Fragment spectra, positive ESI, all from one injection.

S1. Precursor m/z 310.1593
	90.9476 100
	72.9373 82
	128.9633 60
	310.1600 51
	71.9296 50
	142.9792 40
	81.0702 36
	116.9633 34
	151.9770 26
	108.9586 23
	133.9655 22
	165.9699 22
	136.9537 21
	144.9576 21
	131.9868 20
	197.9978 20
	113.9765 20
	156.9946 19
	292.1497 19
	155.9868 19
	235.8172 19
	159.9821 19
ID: Losses from the precursor: H2O to 292.1497. Low-mass fragments fit 81.0702 C6H9+. Formula: undetermined. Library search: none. RT = 423 s

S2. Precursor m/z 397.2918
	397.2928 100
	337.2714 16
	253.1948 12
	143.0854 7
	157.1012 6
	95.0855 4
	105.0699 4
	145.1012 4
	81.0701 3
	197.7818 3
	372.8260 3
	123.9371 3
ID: Losses from the precursor: C2H4O2 to 337.2714. Low-mass fragments fit 157.1012 C12H13+, 145.1012 C11H13+, 143.0854 C11H11+, 105.0699 C8H9+, 95.0855 C7H11+, 81.0701 C6H9+. Formula: undetermined. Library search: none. RT = 451 s

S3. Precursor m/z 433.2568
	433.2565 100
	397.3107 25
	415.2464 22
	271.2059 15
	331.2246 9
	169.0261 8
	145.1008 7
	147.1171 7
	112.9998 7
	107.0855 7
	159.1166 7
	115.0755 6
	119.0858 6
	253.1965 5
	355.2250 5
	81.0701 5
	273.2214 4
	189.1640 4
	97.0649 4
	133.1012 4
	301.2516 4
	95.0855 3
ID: Losses from the precursor: H2O to 415.2464. Low-mass fragments fit 159.1166 C12H15+, 147.1171 C11H15+, 145.1008 C11H13+, 133.1012 C10H13+, 119.0858 C9H11+, 115.0755 C6H11O2+, 107.0855 C8H11+, 97.0649 C6H9O+, 95.0855 C7H11+, 81.0701 C6H9+. Formula: undetermined. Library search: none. RT = 471 s

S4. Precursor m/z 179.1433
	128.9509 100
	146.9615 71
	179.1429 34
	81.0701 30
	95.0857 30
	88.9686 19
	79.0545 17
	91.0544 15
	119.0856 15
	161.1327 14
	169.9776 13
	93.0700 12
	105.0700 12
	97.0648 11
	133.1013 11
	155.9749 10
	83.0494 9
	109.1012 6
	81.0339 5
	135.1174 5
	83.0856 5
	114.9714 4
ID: Composition C12H19O+; not identified further. RT = 469 s

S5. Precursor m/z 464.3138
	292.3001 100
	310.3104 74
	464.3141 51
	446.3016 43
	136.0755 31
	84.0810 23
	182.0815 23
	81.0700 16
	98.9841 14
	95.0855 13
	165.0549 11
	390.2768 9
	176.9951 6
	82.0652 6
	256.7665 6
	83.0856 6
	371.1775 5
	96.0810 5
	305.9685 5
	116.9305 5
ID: Likely the lipid LPE O-18:2 (C23H46NO6P, [M+H]+). (p = 0.89). RT = 449 s.
Assigned peaks: 81.0700: C6H9+; 82.0652: C5H8N+; 83.0856: C6H11+; 84.0810: C5H10N+; 95.0855: C7H11+; 96.0810: C6H10N+; 98.9841: H4O4P+; 136.0755: C8H10NO+; 165.0549: C9H9O3+; 176.9951: C5H6O5P+; 182.0815: C9H12NO3+; 292.3001: C20H38N+; 310.3104: C20H40NO+; 390.2768: C20H41NO4P+ (C3H6O2 lost); 464.3141: C23H47NO6P+ precursor

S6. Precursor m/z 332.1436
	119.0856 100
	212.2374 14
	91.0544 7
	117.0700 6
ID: Ion formula probably C17H22N3O2S+. (p = 0.64). RT = 443 s.
Assigned peaks: 91.0544: C7H7+; 117.0700: C9H9+; 119.0856: C9H11+

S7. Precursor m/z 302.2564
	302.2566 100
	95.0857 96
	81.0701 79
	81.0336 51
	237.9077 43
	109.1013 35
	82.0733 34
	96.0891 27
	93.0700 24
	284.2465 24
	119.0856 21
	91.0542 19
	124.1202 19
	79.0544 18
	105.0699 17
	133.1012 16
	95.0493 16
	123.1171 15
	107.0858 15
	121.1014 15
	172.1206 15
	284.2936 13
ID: Ion formula probably C21H33O+. What was isolated is the M+1 isotope of that ion. (p = 0.68). RT = 452 s

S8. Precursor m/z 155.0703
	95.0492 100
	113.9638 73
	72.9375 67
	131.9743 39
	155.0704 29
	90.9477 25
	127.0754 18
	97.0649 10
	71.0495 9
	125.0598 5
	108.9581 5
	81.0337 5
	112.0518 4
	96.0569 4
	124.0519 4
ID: Composition C8H11O3+; not identified further. Much of the strong signal is not assigned to this ion. RT = 441 s

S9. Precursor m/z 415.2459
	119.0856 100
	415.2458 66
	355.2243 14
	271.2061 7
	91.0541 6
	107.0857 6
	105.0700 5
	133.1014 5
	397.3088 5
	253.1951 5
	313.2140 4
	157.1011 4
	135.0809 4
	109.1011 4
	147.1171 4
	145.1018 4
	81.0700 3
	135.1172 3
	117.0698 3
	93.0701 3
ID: Ion formula probably C23H36NaO5+. (p = 0.79). RT = 448 s.
Assigned peaks: 91.0541: C7H7+; 105.0700: C8H9+; 107.0857: C8H11+; 119.0856: C9H11+; 133.1014: C10H13+; 157.1011: C12H13+; 253.1951: C19H25+; 271.2061: C19H27O+; 313.2140: C19H30NaO2+; 355.2243: C21H32NaO3+ (C2H4O2 lost); 415.2458: C23H36NaO5+ precursor

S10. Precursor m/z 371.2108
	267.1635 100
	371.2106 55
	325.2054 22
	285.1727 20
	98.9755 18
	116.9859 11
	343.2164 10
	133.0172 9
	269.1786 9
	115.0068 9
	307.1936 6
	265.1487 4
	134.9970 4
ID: Losses from the precursor: CO to 343.2164, CH2O2 to 325.2054. Formula: undetermined. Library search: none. RT = 423 s

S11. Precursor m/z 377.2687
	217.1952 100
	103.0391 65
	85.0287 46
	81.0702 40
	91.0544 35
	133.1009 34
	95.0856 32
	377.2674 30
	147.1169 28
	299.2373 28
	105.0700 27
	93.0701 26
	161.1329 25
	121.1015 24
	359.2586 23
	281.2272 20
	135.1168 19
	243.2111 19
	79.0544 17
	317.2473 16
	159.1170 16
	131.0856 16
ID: Ion formula probably C21H38NaO4+. (p = 0.64). RT = 431 s.
Assigned peaks: 79.0544: C6H7+; 81.0702: C6H9+; 85.0287: C4H5O2+; 91.0544: C7H7+; 93.0701: C7H9+; 95.0856: C7H11+; 103.0391: C4H7O3+; 105.0700: C8H9+; 131.0856: C10H11+; 133.1009: C10H13+; 135.1168: C10H15+; 147.1169: C11H15+; 159.1170: C12H15+; 161.1329: C12H17+; 217.1952: C16H25+; 243.2111: C18H27+; 281.2272: C21H29+ (H9NaO4 lost); 299.2373: C21H31O+ (H7NaO3 lost); 317.2473: C21H33O2+ (H5NaO2 lost); 377.2674: C21H38NaO4+ precursor

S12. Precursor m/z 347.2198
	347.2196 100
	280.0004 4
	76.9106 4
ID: Ion formula probably C19H32NaO4+. This ion alone may not settle the call. RT = 445 s

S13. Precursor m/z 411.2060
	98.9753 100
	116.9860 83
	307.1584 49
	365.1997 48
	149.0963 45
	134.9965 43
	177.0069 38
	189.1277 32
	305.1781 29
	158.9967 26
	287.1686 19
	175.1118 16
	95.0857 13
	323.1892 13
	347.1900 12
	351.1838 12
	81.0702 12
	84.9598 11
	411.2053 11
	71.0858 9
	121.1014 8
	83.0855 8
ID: Losses from the precursor: CH2O2 to 365.1997, C2H4O2 to 351.1838, CH2O2 + H2O to 347.1900. Low-mass fragments fit 149.0963 C10H13O+, 95.0857 C7H11+, 83.0855 C6H11+, 81.0702 C6H9+, 71.0858 C5H11+. Formula: undetermined. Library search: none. RT = 427 s

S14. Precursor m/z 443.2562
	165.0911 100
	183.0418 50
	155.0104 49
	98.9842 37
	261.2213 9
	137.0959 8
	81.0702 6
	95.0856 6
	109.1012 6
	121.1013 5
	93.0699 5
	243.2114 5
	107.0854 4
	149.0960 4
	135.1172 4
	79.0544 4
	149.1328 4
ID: Ion formula probably C23H40O6P+. This ion alone may not settle the call. (p = 0.86). RT = 451 s.
Assigned peaks: 81.0702: C6H9+; 93.0699: C7H9+; 95.0856: C7H11+; 98.9842: H4O4P+; 107.0854: C8H11+; 109.1012: C8H13+; 137.0959: C9H13O+; 149.0960: C10H13O+; 155.0104: C3H8O5P+; 165.0911: C10H13O2+; 183.0418: C5H12O5P+; 243.2114: C18H27+; 261.2213: C18H29O+

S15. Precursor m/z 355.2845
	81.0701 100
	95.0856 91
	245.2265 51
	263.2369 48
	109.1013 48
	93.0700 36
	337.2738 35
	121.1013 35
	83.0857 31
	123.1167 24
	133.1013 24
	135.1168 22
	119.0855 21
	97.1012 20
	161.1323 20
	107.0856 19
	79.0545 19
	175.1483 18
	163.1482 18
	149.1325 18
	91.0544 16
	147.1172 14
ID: Likely formula C21H38O4 ([M+H]+, ion C21H39O4+). (p = 0.96). RT = 426 s.
Assigned peaks: 79.0545: C6H7+; 81.0701: C6H9+; 83.0857: C6H11+; 91.0544: C7H7+; 93.0700: C7H9+; 95.0856: C7H11+; 97.1012: C7H13+; 107.0856: C8H11+; 109.1013: C8H13+; 119.0855: C9H11+; 123.1167: C9H15+; 133.1013: C10H13+; 135.1168: C10H15+; 147.1172: C11H15+; 149.1325: C11H17+; 161.1323: C12H17+; 163.1482: C12H19+; 175.1483: C13H19+; 245.2265: C18H29+; 263.2369: C18H31O+ (C3H8O3 lost); 337.2738: C21H37O3+ (H2O lost)

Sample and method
Organisms in the study include: Homo sapiens, Solanum lycopersicum
Mass spectrometer: Q Exactive
This injection: extract: 70/30 methanol/water, SPE; method: C18-polar chromatography, positive mode, Q Exactive; material: mixture of extracts; group: mixture percent fecal 1_fecal 2_tomato_serum: 50_0_50_0
Data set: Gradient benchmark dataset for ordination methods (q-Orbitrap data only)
